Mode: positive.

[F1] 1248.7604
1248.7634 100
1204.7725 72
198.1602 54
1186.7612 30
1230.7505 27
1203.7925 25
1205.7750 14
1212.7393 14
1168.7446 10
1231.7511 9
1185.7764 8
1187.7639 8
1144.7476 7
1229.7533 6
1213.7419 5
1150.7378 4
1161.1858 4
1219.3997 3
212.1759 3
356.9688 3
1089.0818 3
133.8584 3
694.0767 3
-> Tentative composition C62H110N3O22+. Another ion of the same compound would help confirm this. tR 291 s.

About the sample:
Organism or sample type: Streptomyces sp.
Instrument: Q Exactive
Method: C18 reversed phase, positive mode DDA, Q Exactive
Medium: ISP-2 agar
Extract: methanol
Time: 14 days
Material: culture extract
Dataset: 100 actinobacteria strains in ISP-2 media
